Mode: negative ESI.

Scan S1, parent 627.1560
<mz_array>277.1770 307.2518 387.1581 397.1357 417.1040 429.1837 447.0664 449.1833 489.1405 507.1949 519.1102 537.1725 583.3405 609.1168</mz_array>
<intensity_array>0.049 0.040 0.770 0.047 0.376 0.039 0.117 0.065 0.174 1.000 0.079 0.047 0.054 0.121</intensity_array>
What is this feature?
Ion formula probably C27H31O17-. This scan alone may not settle the call. tR 1964 s. Collision energy 35.

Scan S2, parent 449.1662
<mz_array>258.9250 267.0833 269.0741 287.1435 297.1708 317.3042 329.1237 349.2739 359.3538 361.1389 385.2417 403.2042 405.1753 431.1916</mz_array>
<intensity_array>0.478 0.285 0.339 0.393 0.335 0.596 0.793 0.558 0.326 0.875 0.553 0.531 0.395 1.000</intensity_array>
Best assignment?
Ion formula probably C19H29O12-. This scan alone may not settle the call. Some main peaks are unassigned, so the spectrum may be mixed. tR 1965 s. Collision energy 35.

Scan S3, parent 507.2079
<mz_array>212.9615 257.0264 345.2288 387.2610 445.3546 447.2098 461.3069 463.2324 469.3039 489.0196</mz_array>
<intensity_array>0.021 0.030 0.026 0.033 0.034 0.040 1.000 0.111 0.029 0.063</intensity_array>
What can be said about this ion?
Ion formula C22H35O13-; adduct and structure open. This scan alone may not settle the call. Some main peaks are unassigned, so the spectrum may be mixed. tR 1968 s. Collision energy 35.

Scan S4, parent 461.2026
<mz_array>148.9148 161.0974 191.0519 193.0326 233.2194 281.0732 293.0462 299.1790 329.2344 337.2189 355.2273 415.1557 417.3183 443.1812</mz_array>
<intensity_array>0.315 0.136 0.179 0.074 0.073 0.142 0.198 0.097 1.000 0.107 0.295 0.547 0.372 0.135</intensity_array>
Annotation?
Ion formula probably C21H33O11-. This ion alone may not settle the call. Some main peaks are unassigned, so the spectrum may be mixed. tR 1972 s. Collision energy 35.

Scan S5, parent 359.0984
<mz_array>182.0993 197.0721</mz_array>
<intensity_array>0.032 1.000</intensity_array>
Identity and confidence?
Ion formula C15H19O10-; adduct and structure open. This scan alone may not settle the call. Some main peaks are unassigned, so the spectrum may be mixed. tR 1976 s. Collision energy 35.

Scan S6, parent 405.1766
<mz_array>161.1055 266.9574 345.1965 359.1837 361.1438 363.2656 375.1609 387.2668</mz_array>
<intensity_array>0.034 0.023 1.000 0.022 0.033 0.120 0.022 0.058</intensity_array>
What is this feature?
Ion formula probably C18H29O10-. This scan alone may not settle the call. Some main peaks are unassigned, so the spectrum may be mixed. tR 1979 s. Collision energy 35.

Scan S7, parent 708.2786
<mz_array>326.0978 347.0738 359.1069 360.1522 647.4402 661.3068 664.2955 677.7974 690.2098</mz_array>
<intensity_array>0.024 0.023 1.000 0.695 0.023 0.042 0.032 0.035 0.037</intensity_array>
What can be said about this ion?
Formula candidates: C27H52NO16P2- (69% of fragment height). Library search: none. tR 1996 s. Collision energy 35.

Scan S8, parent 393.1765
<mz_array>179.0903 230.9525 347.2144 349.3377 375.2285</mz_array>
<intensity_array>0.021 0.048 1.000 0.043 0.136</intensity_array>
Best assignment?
Ion formula probably C17H29O10-. This ion alone may not settle the call. Some main peaks are unassigned, so the spectrum may be mixed. tR 1999 s. Collision energy 35.

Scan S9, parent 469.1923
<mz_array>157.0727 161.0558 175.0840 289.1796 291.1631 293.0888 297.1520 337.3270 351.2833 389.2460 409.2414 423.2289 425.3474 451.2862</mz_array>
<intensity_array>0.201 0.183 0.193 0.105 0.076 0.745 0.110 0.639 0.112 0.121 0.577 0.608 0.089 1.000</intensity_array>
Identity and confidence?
Ion formula probably C19H33O13-. Some main peaks are unassigned, so the spectrum may be mixed. tR 2004 s. Collision energy 35.

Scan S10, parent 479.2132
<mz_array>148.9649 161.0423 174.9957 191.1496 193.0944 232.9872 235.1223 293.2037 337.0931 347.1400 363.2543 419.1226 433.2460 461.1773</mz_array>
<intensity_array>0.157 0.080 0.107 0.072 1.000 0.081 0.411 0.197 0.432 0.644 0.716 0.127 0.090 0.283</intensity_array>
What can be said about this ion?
Ion formula probably C21H35O12-. This ion alone may not settle the call. Some main peaks are unassigned, so the spectrum may be mixed. The spectrum may be mixed. tR 2019 s. Collision energy 35.

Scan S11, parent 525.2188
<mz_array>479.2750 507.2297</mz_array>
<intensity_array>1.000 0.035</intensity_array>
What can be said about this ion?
Ion formula probably C22H37O14-. This scan alone may not settle the call. Some main peaks are unassigned, so the spectrum may be mixed. tR 2020 s. Collision energy 35.

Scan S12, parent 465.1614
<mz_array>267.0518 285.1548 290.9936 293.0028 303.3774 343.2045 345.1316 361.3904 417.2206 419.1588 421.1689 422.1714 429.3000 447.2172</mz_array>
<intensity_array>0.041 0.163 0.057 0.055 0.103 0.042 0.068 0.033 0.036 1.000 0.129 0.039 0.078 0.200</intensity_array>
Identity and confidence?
Ion formula probably C19H29O13-. tR 2024 s. Collision energy 35.

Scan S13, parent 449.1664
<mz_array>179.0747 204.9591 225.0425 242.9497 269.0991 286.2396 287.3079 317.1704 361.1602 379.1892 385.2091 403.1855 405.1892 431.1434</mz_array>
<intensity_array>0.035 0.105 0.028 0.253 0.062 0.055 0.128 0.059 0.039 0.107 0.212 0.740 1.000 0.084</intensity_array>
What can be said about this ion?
Ion formula probably C19H29O12-. This scan alone may not settle the call. Some main peaks are unassigned, so the spectrum may be mixed. tR 2068 s. Collision energy 35.

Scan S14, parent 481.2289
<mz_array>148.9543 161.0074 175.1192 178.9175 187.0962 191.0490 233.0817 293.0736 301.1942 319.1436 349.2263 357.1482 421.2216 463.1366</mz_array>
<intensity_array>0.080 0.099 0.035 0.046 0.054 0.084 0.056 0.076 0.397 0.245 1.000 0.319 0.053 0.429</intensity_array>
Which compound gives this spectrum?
Ion formula probably C21H37O12-. This scan alone may not settle the call. Some main peaks are unassigned, so the spectrum may be mixed. tR 2071 s. Collision energy 35.

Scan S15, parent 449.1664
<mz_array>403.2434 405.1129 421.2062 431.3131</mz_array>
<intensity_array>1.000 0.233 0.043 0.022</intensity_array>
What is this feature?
Ion formula probably C19H29O12-. This scan alone may not settle the call. Some main peaks are unassigned, so the spectrum may be mixed. tR 2116 s. Collision energy 35.

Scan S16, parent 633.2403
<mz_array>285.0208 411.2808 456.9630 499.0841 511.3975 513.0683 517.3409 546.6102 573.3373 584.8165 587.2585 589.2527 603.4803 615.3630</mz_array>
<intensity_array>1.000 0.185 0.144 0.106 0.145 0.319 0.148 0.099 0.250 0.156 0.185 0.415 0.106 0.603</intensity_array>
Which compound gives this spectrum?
Ion formula probably C28H41O16-. Some main peaks are unassigned, so the spectrum may be mixed. tR 2117 s. Collision energy 35.

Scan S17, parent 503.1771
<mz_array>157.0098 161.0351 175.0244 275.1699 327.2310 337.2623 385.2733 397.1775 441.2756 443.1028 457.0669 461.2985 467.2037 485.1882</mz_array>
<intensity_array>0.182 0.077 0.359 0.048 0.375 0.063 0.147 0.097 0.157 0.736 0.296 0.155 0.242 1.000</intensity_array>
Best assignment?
Ion formula probably C22H31O13-. Some main peaks are unassigned, so the spectrum may be mixed. tR 2118 s. Collision energy 35.

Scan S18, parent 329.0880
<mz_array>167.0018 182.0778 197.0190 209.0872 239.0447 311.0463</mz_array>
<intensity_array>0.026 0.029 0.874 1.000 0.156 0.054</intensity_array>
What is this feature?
Ion formula probably C14H17O9-. This scan alone may not settle the call. Some main peaks are unassigned, so the spectrum may be mixed. tR 2124 s. Collision energy 35.

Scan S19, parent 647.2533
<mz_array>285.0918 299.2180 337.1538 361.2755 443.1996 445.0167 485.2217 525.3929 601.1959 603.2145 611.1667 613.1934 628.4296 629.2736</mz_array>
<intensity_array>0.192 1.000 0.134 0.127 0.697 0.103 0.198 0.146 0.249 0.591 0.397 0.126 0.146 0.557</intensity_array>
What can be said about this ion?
Formula candidates: C35H37F2N4O4S- (60% of fragment height). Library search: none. tR 2131 s. Collision energy 35.

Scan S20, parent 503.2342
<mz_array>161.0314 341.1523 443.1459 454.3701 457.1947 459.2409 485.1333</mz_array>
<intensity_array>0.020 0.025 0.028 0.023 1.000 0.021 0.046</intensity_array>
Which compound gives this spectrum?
Formula candidates: C28H34F3N2OS- (53% of fragment height). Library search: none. tR 2183 s. Collision energy 35.

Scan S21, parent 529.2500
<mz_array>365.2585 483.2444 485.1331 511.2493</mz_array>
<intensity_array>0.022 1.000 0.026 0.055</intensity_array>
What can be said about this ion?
Losses from the precursor: CH2O2 to 483.2444. Formula candidates: C35H33N2O3- (56% of fragment height). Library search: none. tR 2199 s. Collision energy 35.

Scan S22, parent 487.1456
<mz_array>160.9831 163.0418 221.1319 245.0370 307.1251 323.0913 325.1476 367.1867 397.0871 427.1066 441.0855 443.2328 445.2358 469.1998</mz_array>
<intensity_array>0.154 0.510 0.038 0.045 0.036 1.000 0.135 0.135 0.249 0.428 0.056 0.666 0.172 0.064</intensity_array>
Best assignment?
Ion formula probably C21H27O13-. Some main peaks are unassigned, so the spectrum may be mixed. tR 2200 s. Collision energy 35.

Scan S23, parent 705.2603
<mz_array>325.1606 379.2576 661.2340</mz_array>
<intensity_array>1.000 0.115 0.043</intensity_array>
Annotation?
Formula candidates: C38H44BrF2N4O2- (89% of fragment height). Top candidate: [M-H]- of C38H45BrF2N4O2. If C38H44BrF2N4O2-: assigned ions: 661.2340 C36H40BrF2N4O-, 379.2576 C22H33F2N2O-. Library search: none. tR 2201 s. Collision energy 35.

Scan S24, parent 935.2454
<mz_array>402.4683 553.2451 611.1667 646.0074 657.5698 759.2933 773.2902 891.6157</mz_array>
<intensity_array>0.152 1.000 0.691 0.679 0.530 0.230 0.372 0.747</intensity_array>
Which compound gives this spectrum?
Ion formula probably C42H47O24-. (p = 0.65). tR 2207 s. Collision energy 35.
Assigned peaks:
553.2451 = C31H37O9-
611.1667 = C20H35O21-
646.0074 = C26H14O20-•

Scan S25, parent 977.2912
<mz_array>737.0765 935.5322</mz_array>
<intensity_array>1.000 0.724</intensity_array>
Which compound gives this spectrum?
Ion formula probably C45H53O24-. This scan alone may not settle the call. Some main peaks are unassigned, so the spectrum may be mixed. tR 2211 s. Collision energy 35.

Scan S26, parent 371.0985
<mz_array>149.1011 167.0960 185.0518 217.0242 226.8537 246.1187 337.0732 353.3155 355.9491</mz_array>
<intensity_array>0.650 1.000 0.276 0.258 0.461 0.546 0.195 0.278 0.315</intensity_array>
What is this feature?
Formula candidates: C20H20ClN2OS- (53% of fragment height). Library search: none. tR 2225 s. Collision energy 35.

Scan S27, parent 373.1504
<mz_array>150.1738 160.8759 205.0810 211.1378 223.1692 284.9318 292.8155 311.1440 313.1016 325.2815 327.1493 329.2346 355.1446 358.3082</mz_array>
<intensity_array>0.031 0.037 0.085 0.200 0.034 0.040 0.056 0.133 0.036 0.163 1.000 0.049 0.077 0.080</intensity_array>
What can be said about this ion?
Ion formula probably C17H25O9-. tR 2247 s. Collision energy 35.

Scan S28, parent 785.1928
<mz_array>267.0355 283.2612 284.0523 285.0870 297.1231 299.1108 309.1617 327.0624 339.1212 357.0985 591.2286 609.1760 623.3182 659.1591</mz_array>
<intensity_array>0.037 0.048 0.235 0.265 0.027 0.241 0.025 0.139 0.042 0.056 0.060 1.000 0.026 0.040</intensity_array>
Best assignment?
Ion formula probably C37H37O19-. This scan alone may not settle the call. (p = 0.80). tR 2255 s. Collision energy 35.
Assigned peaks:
357.0985 = C19H17O7-
609.1760 = C35H29O10-
659.1591 = C31H31O16-

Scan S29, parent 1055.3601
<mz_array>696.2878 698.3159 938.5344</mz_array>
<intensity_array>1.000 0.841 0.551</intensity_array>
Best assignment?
Ion formula probably C48H63O26-. (p = 0.52). tR 2260 s. Collision energy 35.
Assigned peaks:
696.2878 = C30H48O18-•
698.3159 = C34H50O15-•

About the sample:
Listed for the study as a whole: Petroselinum crispum, blank sample
Instrument: LTQ-FT (Thermo Fisher Scientific)
Run details: treatment: greenhouse grown, 15N labeled; cultivar: Paramount; tissue: shoot
Data set: LC-MS analysis of parsley
